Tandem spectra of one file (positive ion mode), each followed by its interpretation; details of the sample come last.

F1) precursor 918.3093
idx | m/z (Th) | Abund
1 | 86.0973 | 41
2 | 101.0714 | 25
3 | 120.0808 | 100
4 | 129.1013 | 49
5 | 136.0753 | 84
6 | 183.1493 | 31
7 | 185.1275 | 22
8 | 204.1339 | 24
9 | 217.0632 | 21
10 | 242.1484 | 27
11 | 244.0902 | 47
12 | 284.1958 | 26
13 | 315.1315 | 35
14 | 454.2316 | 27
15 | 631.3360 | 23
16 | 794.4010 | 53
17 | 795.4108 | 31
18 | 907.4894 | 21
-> Low-mass fragments fit 136.0753 C8H10NO+, 120.0808 C8H10N+. Often a marker: 136.0753 (tyrosine immonium), 120.0808 (phenylalanine immonium); isomers are possible. Eluted at 5.2 min.

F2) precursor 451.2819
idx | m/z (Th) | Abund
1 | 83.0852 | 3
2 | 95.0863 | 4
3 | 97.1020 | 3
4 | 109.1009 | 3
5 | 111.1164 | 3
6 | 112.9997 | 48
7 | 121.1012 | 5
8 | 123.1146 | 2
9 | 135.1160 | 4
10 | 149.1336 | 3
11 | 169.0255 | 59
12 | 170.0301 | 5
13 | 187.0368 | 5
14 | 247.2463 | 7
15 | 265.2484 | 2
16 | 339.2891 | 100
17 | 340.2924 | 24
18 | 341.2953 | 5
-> [M+H]+ of C22H43O7P; a weak lead is CCCCCCCCC=CCCCCCCCC(=O)OCC(O)COP(=O)(O)OC or something close to it. Likely class: Glycerophospholipids. Estimated probability 0.63. Eluted at 6.8 min.
Peaks:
339.2891: C21H39O3+
187.0368: C4H12O6P+
169.0255: C4H10O5P+
121.1012: C9H13+
112.9997: CH6O4P+
95.0863: C7H11+
Candidates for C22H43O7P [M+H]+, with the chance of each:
CCCCCCCCC=CCCCCCCCC(=O)OCC(O)COP(=O)(O)OC 0.63
CCCCCCCCC=CCCCCCCCC(=O)OC(CO)COP(=O)(O)OC 0.08
something else 0.29

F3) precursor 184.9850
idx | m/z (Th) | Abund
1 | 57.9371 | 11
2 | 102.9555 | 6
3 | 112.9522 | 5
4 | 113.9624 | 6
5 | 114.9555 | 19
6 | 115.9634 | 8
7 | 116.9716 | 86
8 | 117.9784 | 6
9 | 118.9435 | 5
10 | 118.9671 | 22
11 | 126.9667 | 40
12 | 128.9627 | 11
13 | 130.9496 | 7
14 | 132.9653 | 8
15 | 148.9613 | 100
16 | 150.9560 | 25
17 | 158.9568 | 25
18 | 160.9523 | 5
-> Likely inorganic or metal-containing ion. Estimated probability 0.80. Eluted at 12.2 min.

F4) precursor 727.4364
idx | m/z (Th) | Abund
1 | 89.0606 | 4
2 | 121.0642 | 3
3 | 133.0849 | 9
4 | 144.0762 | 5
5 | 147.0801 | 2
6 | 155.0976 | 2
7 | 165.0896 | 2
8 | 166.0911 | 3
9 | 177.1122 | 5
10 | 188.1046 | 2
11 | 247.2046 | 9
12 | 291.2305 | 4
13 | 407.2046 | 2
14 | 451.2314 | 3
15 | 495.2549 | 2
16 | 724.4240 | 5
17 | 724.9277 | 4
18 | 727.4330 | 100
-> Low-mass fragments fit 121.0642 C8H9O+. Eluted at 6.5 min.

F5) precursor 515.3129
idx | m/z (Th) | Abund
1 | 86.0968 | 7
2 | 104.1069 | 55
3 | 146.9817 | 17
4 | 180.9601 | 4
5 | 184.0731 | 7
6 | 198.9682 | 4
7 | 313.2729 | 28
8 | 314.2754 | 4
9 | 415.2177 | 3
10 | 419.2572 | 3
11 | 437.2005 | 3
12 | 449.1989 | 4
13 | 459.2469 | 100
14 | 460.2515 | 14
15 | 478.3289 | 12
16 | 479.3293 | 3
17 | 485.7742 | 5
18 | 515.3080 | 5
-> Low-mass fragments fit 104.1069 C5H14NO+, 86.0968 C5H12N+. Often a marker: 104.1069 (choline); isomers are possible. Eluted at 6.2 min.

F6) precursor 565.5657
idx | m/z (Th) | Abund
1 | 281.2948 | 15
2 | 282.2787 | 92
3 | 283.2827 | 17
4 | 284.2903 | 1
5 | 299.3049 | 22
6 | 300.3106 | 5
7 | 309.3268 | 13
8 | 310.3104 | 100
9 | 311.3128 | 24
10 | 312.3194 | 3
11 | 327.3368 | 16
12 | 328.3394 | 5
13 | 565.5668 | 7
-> Likely N-[2-(hexadecanoylamino)ethyl]octadecanamide, CCCCCCCCCCCCCCCCCC(=O)NCCNC(=O)CCCCCCCCCCCCCCC or a close isomer (C36H72N2O2, [M+H]+). Estimated probability 0.73. Eluted at 10.1 min.
Peaks:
565.5668: C36H73N2O2+ precursor
327.3368: C20H43N2O+
310.3104: C20H40NO+
309.3268: C20H41N2+
299.3049: C18H39N2O+
282.2787: C18H36NO+
281.2948: C18H37N2+
Candidates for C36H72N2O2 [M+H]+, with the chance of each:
N-[2-(hexadecanoylamino)ethyl]octadecanamide, CCCCCCCCCCCCCCCCCC(=O)NCCNC(=O)CCCCCCCCCCCCCCC 0.73
something else 0.27

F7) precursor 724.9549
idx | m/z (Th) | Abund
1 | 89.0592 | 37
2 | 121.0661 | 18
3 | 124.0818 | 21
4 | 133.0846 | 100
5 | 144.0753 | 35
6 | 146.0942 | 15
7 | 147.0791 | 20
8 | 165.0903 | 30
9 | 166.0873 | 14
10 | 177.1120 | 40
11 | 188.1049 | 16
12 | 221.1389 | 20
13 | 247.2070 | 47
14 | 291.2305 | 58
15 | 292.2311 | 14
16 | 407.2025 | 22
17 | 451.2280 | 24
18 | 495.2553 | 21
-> Low-mass fragments fit 89.0592 C4H9O2+. Often a marker: 89.0592 (polyethylene glycol unit); isomers are possible. Eluted at 6.5 min.

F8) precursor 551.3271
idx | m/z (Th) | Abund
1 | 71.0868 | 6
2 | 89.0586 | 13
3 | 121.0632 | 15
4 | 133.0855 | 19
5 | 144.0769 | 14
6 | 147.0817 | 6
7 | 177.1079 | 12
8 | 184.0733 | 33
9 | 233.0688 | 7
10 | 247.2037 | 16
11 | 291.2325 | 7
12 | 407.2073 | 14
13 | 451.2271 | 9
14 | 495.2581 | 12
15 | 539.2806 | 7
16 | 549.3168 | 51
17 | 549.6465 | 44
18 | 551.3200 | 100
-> Unassigned. Eluted at 6.5 min.

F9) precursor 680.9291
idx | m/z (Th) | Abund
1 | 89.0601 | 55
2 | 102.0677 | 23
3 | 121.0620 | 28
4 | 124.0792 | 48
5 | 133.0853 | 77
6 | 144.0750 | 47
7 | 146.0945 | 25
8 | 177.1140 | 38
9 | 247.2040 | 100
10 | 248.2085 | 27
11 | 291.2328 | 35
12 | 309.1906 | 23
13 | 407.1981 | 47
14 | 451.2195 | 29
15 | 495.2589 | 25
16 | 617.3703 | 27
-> Low-mass fragments fit 89.0601 C4H9O2+. Often a marker: 89.0601 (polyethylene glycol unit); isomers are possible. Eluted at 6.6 min.

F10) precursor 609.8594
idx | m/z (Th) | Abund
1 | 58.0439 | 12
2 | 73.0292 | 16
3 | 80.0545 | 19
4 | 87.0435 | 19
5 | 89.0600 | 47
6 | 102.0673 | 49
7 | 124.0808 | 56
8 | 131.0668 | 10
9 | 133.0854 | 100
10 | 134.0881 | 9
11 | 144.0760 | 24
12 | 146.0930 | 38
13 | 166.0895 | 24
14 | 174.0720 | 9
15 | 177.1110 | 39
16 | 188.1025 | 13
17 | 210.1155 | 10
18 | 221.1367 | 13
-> Low-mass fragments fit 89.0600 C4H9O2+, 87.0435 C4H7O2+. Often a marker: 89.0600 (polyethylene glycol unit); isomers are possible. Eluted at 5.0 min.

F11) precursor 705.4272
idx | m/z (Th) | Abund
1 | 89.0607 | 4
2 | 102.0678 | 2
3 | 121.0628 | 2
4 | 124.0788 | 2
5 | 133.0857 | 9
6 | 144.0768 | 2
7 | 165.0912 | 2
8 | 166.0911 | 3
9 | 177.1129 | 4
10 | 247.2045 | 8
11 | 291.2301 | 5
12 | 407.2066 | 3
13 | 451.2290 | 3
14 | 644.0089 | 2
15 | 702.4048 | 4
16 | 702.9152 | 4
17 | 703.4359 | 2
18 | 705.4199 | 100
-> Low-mass fragments fit 165.0912 C10H13O2+. Eluted at 6.5 min.

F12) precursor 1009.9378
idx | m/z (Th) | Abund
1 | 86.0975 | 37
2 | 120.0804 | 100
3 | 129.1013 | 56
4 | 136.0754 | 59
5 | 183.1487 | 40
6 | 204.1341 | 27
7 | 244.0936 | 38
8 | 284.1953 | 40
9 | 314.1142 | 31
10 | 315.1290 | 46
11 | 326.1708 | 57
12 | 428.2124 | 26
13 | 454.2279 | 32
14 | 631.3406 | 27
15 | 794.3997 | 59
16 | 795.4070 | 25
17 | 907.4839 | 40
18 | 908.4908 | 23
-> Low-mass fragments fit 136.0754 C8H10NO+, 120.0804 C8H10N+. Often a marker: 136.0754 (tyrosine immonium), 120.0804 (phenylalanine immonium); isomers are possible. Eluted at 5.2 min.

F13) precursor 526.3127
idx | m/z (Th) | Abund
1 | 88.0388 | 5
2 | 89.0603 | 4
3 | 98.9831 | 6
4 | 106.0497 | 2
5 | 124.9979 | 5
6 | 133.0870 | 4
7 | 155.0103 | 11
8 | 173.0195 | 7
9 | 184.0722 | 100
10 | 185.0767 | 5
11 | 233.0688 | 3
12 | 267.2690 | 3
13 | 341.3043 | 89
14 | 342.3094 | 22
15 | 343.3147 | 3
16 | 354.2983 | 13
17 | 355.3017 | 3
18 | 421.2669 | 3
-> A weak lead: LPS 18:0, C24H48NO9P, [M+H]+. Estimated probability 0.57. Eluted at 6.5 min.
Peaks:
341.3043: C21H41O3+
184.0722: C5H15NO4P+
155.0103: C3H8O5P+
98.9831: H4O4P+
88.0388: C3H6NO2+

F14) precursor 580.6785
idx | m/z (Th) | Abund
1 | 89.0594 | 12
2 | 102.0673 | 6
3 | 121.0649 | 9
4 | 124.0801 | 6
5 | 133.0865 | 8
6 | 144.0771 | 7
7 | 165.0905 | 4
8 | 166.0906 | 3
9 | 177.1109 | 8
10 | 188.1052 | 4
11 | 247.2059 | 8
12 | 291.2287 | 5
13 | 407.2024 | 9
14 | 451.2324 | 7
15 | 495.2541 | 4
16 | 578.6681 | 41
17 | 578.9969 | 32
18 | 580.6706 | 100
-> Low-mass fragments fit 121.0649 C8H9O+, 89.0594 C4H9O2+. Often a marker: 89.0594 (polyethylene glycol unit); isomers are possible. Eluted at 6.5 min.

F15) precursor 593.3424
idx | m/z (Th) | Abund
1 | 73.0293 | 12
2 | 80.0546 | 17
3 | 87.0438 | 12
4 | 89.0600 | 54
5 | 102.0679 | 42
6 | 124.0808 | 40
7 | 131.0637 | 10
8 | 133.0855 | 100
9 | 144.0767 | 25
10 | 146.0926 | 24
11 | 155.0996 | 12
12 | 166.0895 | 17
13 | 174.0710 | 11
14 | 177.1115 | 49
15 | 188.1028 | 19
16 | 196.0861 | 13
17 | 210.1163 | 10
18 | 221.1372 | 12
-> Low-mass fragments fit 89.0600 C4H9O2+, 87.0438 C4H7O2+. Often a marker: 89.0600 (polyethylene glycol unit); isomers are possible. Eluted at 5.0 min.

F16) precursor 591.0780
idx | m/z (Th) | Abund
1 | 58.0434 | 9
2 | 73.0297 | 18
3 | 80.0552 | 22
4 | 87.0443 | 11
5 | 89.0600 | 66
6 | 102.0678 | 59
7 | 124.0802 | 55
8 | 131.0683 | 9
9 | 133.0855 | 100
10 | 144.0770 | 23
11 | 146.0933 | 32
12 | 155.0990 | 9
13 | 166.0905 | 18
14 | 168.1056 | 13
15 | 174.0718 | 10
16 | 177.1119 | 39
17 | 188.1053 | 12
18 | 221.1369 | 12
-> Low-mass fragments fit 89.0600 C4H9O2+, 87.0443 C4H7O2+. Often a marker: 89.0600 (polyethylene glycol unit); isomers are possible. Eluted at 5.0 min.

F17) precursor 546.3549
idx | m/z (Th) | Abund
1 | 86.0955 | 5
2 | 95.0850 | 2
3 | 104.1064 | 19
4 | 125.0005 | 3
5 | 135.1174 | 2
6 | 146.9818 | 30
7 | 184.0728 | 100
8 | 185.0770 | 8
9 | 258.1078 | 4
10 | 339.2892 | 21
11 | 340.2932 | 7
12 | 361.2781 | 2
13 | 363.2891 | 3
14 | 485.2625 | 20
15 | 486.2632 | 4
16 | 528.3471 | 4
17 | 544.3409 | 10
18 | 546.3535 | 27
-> Likely the lipid LPC 20:3 (C28H52NO7P, [M+H]+). Estimated probability 0.71. Eluted at 6.2 min.
Peaks:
546.3535: C28H53NO7P+ precursor
339.2892: C21H39O3+
184.0728: C5H15NO4P+
104.1064: C5H14NO+
86.0955: C5H12N+

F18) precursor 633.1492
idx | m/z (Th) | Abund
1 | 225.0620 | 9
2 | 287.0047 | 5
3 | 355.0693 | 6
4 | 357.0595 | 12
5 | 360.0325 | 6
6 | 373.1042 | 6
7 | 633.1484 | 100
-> Likely siloxane background ion. This scan alone may not settle the call. Estimated probability 0.93. Eluted at 8.9 min.

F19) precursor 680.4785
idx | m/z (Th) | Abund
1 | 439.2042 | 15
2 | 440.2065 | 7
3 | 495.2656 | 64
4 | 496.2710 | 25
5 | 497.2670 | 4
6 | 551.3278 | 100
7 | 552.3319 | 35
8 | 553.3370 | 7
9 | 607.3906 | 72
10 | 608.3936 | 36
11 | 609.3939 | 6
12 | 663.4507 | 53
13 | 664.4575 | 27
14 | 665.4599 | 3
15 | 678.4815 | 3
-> [M+NH4]+ of C42H63O4P, probably Tris(2,4-di-tert-butylphenyl)phosphate, CC(C)(C)c1ccc(OP(=O)(Oc2ccc(C(C)(C)C)cc2C(C)(C)C)Oc2ccc(C(C)(C)C)cc2C(C)(C)C)c(C(C)(C)C)c1. Likely class: Organic phosphoric acids and derivatives. Estimated probability 0.80. Eluted at 10.4 min.
Peaks:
663.4507: C42H64O4P+ (NH3 lost)
607.3906: C38H56O4P+ (C4H11N lost)
551.3278: C34H48O4P+
495.2656: C30H40O4P+
Candidates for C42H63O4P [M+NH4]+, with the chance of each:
Tris(2,4-di-tert-butylphenyl)phosphate, CC(C)(C)c1ccc(OP(=O)(Oc2ccc(C(C)(C)C)cc2C(C)(C)C)Oc2ccc(C(C)(C)C)cc2C(C)(C)C)c(C(C)(C)C)c1 0.80
something else 0.20

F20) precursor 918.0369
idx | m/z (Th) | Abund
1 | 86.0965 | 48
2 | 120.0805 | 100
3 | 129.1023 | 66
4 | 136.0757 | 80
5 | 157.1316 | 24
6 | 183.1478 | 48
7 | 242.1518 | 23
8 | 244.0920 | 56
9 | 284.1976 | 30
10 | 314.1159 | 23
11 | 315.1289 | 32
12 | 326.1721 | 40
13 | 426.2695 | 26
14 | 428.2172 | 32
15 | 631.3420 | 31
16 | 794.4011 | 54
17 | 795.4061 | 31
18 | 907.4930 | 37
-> Low-mass fragments fit 136.0757 C8H10NO+, 129.1023 C6H13N2O+, 120.0805 C8H10N+, 86.0965 C5H12N+. Often a marker: 136.0757 (tyrosine immonium), 120.0805 (phenylalanine immonium), 86.0965 (leucine or isoleucine immonium); isomers are possible. Eluted at 5.2 min.

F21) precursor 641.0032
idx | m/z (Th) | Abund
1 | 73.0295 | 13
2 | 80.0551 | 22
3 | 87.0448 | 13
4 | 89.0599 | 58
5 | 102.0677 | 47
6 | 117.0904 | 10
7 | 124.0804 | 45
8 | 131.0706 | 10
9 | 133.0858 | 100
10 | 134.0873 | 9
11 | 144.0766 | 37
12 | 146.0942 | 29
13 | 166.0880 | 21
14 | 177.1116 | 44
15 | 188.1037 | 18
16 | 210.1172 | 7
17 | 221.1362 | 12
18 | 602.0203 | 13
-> Low-mass fragments fit 117.0904 C6H13O2+, 89.0599 C4H9O2+. Often a marker: 89.0599 (polyethylene glycol unit); isomers are possible. Eluted at 5.0 min.

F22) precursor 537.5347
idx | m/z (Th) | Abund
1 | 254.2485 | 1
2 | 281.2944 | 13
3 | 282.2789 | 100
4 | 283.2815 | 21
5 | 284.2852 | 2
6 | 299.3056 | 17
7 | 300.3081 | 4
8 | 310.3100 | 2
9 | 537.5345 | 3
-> [M+H]+ of C34H68N2O2; a weak lead is N-[2-(hexadecanoylamino)ethyl]hexadecanamide, CCCCCCCCCCCCCCCC(=O)NCCNC(=O)CCCCCCCCCCCCCCC or something close to it. Estimated probability 0.68. Eluted at 9.7 min.
Peaks:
537.5345: C34H69N2O2+ precursor
299.3056: C18H39N2O+
282.2789: C18H36NO+
281.2944: C18H37N2+
Candidates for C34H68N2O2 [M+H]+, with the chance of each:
N-[2-(hexadecanoylamino)ethyl]hexadecanamide, CCCCCCCCCCCCCCCC(=O)NCCNC(=O)CCCCCCCCCCCCCCC 0.68
something else 0.32

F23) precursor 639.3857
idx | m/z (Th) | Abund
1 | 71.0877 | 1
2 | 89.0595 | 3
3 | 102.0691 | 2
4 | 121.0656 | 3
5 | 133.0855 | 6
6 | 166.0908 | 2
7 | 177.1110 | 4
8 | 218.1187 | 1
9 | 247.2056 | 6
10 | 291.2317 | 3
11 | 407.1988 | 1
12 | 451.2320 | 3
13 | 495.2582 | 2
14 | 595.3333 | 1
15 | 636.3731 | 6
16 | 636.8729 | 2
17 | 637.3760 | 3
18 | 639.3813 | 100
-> Low-mass fragments fit 89.0595 C4H9O2+. Often a marker: 89.0595 (polyethylene glycol unit); isomers are possible. Eluted at 6.6 min.

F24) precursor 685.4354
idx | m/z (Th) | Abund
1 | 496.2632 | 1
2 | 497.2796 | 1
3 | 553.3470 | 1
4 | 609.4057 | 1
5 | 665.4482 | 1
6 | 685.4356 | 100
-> Best ion formula, uncertain: C42H63NaO4P+. This ion alone may not settle the call. Eluted at 10.4 min.

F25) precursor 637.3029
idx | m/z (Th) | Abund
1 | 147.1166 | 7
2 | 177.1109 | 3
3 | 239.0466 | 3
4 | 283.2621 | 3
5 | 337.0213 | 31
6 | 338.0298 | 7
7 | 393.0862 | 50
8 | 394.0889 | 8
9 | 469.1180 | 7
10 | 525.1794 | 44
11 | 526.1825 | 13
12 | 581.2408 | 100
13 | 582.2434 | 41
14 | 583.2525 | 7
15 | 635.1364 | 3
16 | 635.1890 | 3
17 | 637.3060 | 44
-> Best ion formula, uncertain: C33H51O8P2+. Estimated probability 0.58. Eluted at 7.9 min.
Peaks:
637.3060: C33H51O8P2+ precursor
581.2408: C29H43O8P2+ (C4H8 lost)
525.1794: C25H35O8P2+
469.1180: C21H27O8P2+
393.0862: C15H23O8P2+
147.1166: C11H15+
Candidates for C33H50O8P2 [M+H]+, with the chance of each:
CC(C)(C)c1ccc(OP2(=O)OCC3(CO2)COP(=O)(Oc2ccc(C(C)(C)C)cc2C(C)(C)C)OC3)c(C(C)(C)C)c1 0.47
something else 0.53

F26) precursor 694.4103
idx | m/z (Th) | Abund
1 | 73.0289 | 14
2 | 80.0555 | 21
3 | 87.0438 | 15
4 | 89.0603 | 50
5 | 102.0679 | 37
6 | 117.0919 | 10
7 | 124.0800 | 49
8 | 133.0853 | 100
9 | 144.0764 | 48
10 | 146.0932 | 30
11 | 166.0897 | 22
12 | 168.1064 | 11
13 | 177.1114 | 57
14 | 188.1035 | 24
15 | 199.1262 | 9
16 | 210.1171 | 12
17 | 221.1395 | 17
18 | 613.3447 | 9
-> Low-mass fragments fit 87.0438 C4H7O2+. Eluted at 5.0 min.

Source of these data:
Species: Homo sapiens
Mass spectrometer: impact
Sample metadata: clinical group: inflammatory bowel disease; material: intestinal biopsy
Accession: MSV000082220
